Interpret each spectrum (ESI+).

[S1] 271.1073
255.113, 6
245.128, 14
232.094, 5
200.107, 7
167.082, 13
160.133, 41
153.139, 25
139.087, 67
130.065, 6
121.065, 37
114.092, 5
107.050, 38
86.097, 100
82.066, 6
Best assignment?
Ion formula C15H15N2O3+; adduct and structure open. This ion alone may not settle the call. Eluted at 507 s.

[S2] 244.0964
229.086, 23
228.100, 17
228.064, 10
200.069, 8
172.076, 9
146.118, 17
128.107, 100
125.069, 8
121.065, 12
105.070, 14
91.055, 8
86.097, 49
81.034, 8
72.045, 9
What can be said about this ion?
Tentative formulas, best first: C14H14NO3+ 0.65. The first would be C14H13NO3 as [M+H]+. Under C14H14NO3+: fragment formulas: 172.076 C11H10NO+, 121.065 C8H9O+, 105.070 C8H9+, 91.055 C7H7+, 81.034 C5H5O+, 72.045 C3H6NO+. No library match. Eluted at 508 s.

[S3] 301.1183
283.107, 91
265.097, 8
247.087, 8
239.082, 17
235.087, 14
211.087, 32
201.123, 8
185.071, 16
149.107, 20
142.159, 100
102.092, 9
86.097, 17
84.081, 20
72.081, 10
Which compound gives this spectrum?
Ion formula C16H17N2O4+; adduct and structure open. Eluted at 508 s.

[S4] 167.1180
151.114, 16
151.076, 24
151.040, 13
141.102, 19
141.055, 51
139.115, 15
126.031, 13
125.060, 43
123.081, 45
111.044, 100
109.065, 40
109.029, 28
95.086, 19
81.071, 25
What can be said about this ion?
Tentative composition C9H15N2O+. A better scan would help confirm this. Some main peaks are unassigned, so the spectrum may be mixed. Eluted at 509 s.

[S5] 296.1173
296.114, 44
278.107, 100 C12H16N5OS+ (H2O lost)
263.084, 31 C11H13N5OS+•
260.096, 23 C12H14N5S+ (2 H2O lost)
246.081, 40 C11H12N5S+ (CH6O2 lost)
212.060, 38 C7H10N5OS+ (C5H8O lost)
194.050, 30 C7H8N5S+ (C5H10O2 lost)
181.076, 23 C4H13N4O2S+ (C8H5N lost)
165.023, 39 C6H5N4S+ (C6H13NO2 lost)
121.065, 20 C8H9O+ (C4H9N5OS lost)
105.070, 18 C8H9+ (C4H9N5O2S lost)
96.081, 18 C6H10N+
72.081, 25 C4H10N+
70.066, 37 C4H8N+
Which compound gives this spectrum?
Tentative composition C12H18N5O2S+. A better scan would help confirm this. Estimated probability 0.80. Eluted at 509 s.

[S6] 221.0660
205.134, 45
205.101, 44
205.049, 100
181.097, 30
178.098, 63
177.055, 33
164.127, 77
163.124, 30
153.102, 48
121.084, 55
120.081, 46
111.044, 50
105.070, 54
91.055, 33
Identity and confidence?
Fragments with one fitting formula: 111.044 C6H7O2+. No formula scored well. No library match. Eluted at 511 s.

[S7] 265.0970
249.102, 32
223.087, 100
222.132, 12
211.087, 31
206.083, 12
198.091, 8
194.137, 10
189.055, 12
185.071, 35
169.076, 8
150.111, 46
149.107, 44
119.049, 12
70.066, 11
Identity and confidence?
Likely metal adduct ion. Estimated probability 0.54. Eluted at 512 s.

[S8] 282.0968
254.129, 20
236.092, 20 C12H14NO4+ (CH2O2 lost)
218.081, 29 C12H12NO3+ (CH2O2 + H2O lost)
185.071, 81
181.076, 25
176.071, 33 C10H10NO2+ (C3H6O4 lost)
165.055, 30 C9H9O3+ (C4H7NO3 lost)
157.076, 62
136.076, 100 C8H10NO+ (C5H6O5 lost)
130.065, 28 C9H8N+ (C4H8O6 lost)
119.049, 22 C8H7O+ (C5H9NO5 lost)
105.034, 56 C7H5O+ (C6H11NO5 lost)
101.024, 17 C4H5O3+ (C9H11NO3 lost)
70.066, 38 C4H8N+
Identity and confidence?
[M+H]+ of C13H15NO6; a weak lead is O=C(O)CCC(=O)NC(Cc1ccc(O)cc1)C(=O)O or something close to it. Likely class: Carboxylic acids and derivatives. Estimated probability 0.51. Eluted at 513 s.
Ranked candidates for C13H15NO6 [M+H]+: O=C(O)CCC(=O)NC(Cc1ccc(O)cc1)C(=O)O, p=36%; something else, p=64%

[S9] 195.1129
179.108, 10
169.973, 83
169.134, 18
153.012, 19
151.114, 18
149.107, 20 C9H13N2+ (CH2O2 lost)
147.044, 19
129.066, 36 C5H9N2O2+ (C5H6 lost)
124.112, 11 C8H14N+ (C2HNO2 lost)
98.060, 14 C5H8NO+ (C5H7NO lost)
86.097, 77 C5H12N+ (C5H3NO2 lost)
84.045, 100 C4H6NO+ (C6H9NO lost)
72.081, 33 C4H10N+ (C6H5NO2 lost)
70.066, 22 C4H8N+ (C6H7NO2 lost)
What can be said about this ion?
Tentative composition C10H15N2O2+. Estimated probability 0.72. Eluted at 513 s.

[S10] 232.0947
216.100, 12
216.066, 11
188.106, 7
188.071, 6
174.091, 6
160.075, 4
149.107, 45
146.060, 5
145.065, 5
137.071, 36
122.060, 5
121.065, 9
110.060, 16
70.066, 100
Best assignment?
Fragments with one fitting formula: 137.071 C7H9N2O+, 121.065 C8H9O+, 110.060 C6H8NO+, 70.066 C4H8N+. Often a marker: 70.066 (proline immonium); isomers are possible. No formula scored well. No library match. Eluted at 514 s.

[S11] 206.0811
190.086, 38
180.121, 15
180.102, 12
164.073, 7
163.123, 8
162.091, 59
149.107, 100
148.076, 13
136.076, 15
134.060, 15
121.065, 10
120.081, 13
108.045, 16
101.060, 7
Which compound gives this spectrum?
Tentative composition C11H12NO3+. Eluted at 515 s.

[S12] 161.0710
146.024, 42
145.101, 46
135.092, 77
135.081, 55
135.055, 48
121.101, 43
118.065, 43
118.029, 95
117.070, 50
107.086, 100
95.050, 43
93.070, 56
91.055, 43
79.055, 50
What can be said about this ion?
Tentative composition C9H9N2O+. Eluted at 516 s.

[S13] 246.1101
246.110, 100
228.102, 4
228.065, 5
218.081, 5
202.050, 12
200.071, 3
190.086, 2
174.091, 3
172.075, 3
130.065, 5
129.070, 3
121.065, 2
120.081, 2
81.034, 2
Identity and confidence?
Fragments with one fitting formula: 121.065 C8H9O+, 120.081 C8H10N+, 81.034 C5H5O+. Often a marker: 120.081 (phenylalanine immonium); isomers are possible. No formula scored well. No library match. Eluted at 517 s.

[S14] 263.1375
263.138, 100 precursor
246.129, 23
245.129, 8
234.128, 6
217.170, 6
182.084, 8
152.068, 14 C6H11NNaO2+ (C6H9NO lost)
149.107, 7 C9H13N2+ (C3H7NaO3 lost)
134.058, 8 C6H9NNaO+ (C6H11NO2 lost)
129.070, 4 C10H9+ (C2H11N2NaO3 lost)
108.042, 19 C4H7NNaO+ (C8H13NO2 lost)
91.055, 5 C7H7+ (C5H13N2NaO3 lost)
81.034, 6 C5H5O+ (C7H15N2NaO2 lost)
70.066, 5 C4H8N+ (C8H12NNaO3 lost)
Best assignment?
Tentative composition C12H20N2NaO3+. A better scan would help confirm this. Estimated probability 0.58. Eluted at 517 s.
Ranked candidates for C12H20N2O3 [M+Na]+: 1-[1-[1-(2-oxopyrrolidin-1-yl)ethoxy]ethyl]pyrrolidin-2-one, CC(OC(C)N1CCCC1=O)N1CCCC1=O, p=15%; C=C(C)C(=O)NC(C)OC(C)NC(=O)C(=C)C, p=4%; something else, p=81%

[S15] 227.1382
227.137, 17 precursor
200.090, 17
199.089, 26
192.110, 19
184.100, 19
163.123, 100 C10H15N2+ (CH2O2 + H2O lost)
148.120, 15
146.105, 36
130.065, 14 C9H8N+ (C2H11NO3 lost)
120.089, 21
102.038, 19
86.097, 25 C5H12N+ (C6H7NO3 lost)
72.081, 36 C4H10N+ (C7H9NO3 lost)
70.066, 42 C4H8N+ (C7H11NO3 lost)
What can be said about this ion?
Tentative composition C11H19N2O3+. A better scan would help confirm this. Estimated probability 0.64. Eluted at 517 s.

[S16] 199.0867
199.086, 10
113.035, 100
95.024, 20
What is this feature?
Ion formula C12H11N2O+; adduct and structure open. This ion alone may not settle the call. Some main peaks are unassigned, so the spectrum may be mixed. Eluted at 517 s.

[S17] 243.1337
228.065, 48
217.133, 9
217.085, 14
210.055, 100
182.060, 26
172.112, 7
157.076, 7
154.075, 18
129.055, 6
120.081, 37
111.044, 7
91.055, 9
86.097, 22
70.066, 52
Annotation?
Ion formula C11H19N2O4+; adduct and structure open. A better scan would help confirm this. Some main peaks are unassigned, so the spectrum may be mixed. Eluted at 520 s.

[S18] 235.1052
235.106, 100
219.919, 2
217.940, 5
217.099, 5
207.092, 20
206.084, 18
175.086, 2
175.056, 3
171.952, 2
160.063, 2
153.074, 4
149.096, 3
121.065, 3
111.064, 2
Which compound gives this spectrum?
Tentative composition C10H16N2NaO3+. This ion alone may not settle the call. Eluted at 520 s.

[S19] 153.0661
153.066, 24 precursor
138.079, 45
136.039, 12 C7H6NO2+ (NH3 lost)
111.081, 13
111.064, 15
111.056, 57 C5H7N2O+ (C2H2O lost)
107.086, 14
107.049, 21
97.040, 100 C4H5N2O+ (C3H4O lost)
93.070, 18
83.061, 67 C4H7N2+ (C3H2O2 lost)
83.050, 12 C5H7O+ (C2H2N2O lost)
81.070, 18 C6H9+ (CN2O2 lost)
79.055, 10 C6H7+ (CH2N2O2 lost)
Annotation?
Ion C7H9N2O2+, likely [M+H]+ of C7H8N2O2; structure open. Estimated probability 0.83. Eluted at 520 s.

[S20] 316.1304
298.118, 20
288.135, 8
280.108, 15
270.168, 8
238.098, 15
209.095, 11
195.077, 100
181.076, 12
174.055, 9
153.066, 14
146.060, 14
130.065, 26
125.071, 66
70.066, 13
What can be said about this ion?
Fragments with one fitting formula: 153.066 C7H9N2O2+, 130.065 C9H8N+, 125.071 C6H9N2O+, 70.066 C4H8N+. Often a marker: 130.065 (indole methylene); isomers are possible. No formula scored well. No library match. Eluted at 522 s.

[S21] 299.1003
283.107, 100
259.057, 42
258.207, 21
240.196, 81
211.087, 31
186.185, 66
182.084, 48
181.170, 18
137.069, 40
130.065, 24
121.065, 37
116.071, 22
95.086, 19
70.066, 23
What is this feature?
Tentative composition C14H16N2NaO4+. Eluted at 522 s.

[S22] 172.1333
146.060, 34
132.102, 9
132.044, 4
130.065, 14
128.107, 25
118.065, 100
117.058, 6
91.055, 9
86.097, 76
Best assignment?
Ion formula C9H18NO2+; adduct and structure open. Some main peaks are unassigned, so the spectrum may be mixed. Eluted at 523 s.

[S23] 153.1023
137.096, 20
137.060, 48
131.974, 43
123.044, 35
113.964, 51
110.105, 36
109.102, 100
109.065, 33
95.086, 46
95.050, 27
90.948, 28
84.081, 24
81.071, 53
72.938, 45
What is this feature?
Tentative composition C8H13N2O+. The call may need more than this one scan. Some main peaks are unassigned, so the spectrum may be mixed. Eluted at 523 s.

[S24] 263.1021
245.094, 11
222.110, 29
221.092, 19 C11H13N2O3+ (C2H2O lost)
217.100, 7
207.149, 9
203.084, 18
175.087, 56 C10H11N2O+ (C3H4O3 lost)
172.099, 10
158.060, 31 C10H8NO+ (C3H7NO3 lost)
157.076, 100 C10H9N2+ (C3H6O4 lost)
149.107, 18 C9H13N2+ (C4H2O4 lost)
130.065, 29 C9H8N+ (C4H7NO4 lost)
105.070, 57 C8H9+ (C5H6N2O4 lost)
91.055, 17 C7H7+ (C6H8N2O4 lost)
Annotation?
Ion C13H15N2O4+, likely [M+H]+ of C13H14N2O4; structure open. A better scan would help confirm this. Estimated probability 0.70. Eluted at 523 s.
Ranked candidates for C13H14N2O4 [M+H]+: CC(=O)N1C(C(=O)O)CC2(O)c3ccccc3NC12, p=25%; 2-acetamido-3-(2-oxo-1,3-dihydroindol-3-yl)propanoic acid, CC(=O)NC(CC1C(=O)Nc2ccccc21)C(=O)O, p=10%; something else, p=65%

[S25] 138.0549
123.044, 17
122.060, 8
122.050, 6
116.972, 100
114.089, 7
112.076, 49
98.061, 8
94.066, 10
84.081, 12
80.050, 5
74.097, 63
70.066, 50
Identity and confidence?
Ion formula C7H8NO2+; adduct and structure open. Some main peaks are unassigned, so the spectrum may be mixed. Eluted at 524 s.

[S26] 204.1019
188.070, 17 C11H10NO2+ (CH4 lost)
187.087, 73
177.102, 21
163.050, 20
161.071, 15
159.092, 25
159.080, 16 C11H11O+ (CH3NO lost)
146.060, 14 C9H8NO+ (C3H6O lost)
131.086, 13 C10H11+ (C2H3NO2 lost)
128.071, 32 C6H10NO2+ (C6H4 lost)
122.068, 100
121.065, 66 C8H9O+ (C4H5NO lost)
105.070, 25 C8H9+ (C4H5NO2 lost)
91.055, 20 C7H7+ (C5H7NO2 lost)
Best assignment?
Tentative composition C12H14NO2+. Estimated probability 0.65. Eluted at 524 s.

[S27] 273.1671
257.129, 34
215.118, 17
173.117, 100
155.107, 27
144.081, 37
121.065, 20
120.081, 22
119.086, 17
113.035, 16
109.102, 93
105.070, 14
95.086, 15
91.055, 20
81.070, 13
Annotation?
Fragments with one fitting formula: 120.081 C8H10N+, 119.086 C9H11+, 109.102 C8H13+, 105.070 C8H9+, 95.086 C7H11+, 91.055 C7H7+, 81.070 C6H9+. Often a marker: 120.081 (phenylalanine immonium), 91.055 (benzyl or tropylium); isomers are possible. No formula scored well. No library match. Eluted at 525 s.

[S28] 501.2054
442.187, 11
357.135, 100
356.132, 47 C14H23NNaO8+ (C6H11NO3 lost)
310.072, 8
297.114, 14
296.111, 8 C12H19NNaO6+
211.078, 7
210.073, 11 C8H13NNaO4+
169.067, 6
168.063, 22 C6H11NNaO3+
101.079, 16
100.076, 55 C5H10NO+
86.097, 8 C5H12N+
72.081, 15 C4H10N+
Identity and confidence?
Ion C20H34N2NaO11+, likely [M+Na]+ of C20H34N2O11; structure open. A better scan would help confirm this. Estimated probability 0.70. Eluted at 526 s.

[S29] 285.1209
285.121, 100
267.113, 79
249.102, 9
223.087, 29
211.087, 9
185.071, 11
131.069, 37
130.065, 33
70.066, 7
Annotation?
Ion C14H18N2NaO3+, likely [M+Na]+ of C14H18N2O3; structure open. Eluted at 528 s.

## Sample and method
Mass spectrometer: Q Exactive
Study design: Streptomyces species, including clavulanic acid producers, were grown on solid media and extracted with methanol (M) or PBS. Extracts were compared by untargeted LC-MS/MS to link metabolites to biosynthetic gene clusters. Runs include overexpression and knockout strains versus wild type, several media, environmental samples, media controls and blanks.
Run details: medium: MYM; run type: medium control; extract: methanol
Project: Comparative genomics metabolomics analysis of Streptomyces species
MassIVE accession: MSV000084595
